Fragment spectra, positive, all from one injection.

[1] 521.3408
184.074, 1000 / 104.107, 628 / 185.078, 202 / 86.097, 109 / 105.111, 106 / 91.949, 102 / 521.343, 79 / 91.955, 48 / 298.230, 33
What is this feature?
Small ions: 104.107 C5H14NO+, 86.097 C5H12N+. Commonly read as 104.107 (choline), though other structures fit. Observed at 219 s. Energy setting: 27.5.

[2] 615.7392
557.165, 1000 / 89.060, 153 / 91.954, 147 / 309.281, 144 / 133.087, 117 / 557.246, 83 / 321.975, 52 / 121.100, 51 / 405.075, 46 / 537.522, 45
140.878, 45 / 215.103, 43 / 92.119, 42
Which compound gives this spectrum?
Likely multiply charged ion. Another ion of the same compound would help confirm this. The spectrum may be mixed. Observed at 221 s. Energy setting: 27.5.

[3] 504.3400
445.270, 1000 "C21H43NaO6P+" / 104.107, 674 "C5H14NO+" / 86.097, 178 "C5H12N+" / 504.345, 123 "C24H52NNaO6P+ (precursor)" / 91.950, 66 / 146.982, 40 "C2H5NaO4P+"
Identity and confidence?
Tentatively the lipid LPC O-16:0 (C24H52NO6P, [M+Na]+). Observed at 222 s. Energy setting: 27.5.

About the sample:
Organism or sample type: Mus musculus
Instrument: Thermo Q Exactive Orbitrap
Study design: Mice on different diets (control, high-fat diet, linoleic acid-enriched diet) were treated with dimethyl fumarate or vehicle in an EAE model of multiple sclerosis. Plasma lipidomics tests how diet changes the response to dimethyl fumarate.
Sample: medium: high-fat diet; treatment: dimethyl fumarate; material: blood plasma; diet: HFD; sample source: Plasma
Data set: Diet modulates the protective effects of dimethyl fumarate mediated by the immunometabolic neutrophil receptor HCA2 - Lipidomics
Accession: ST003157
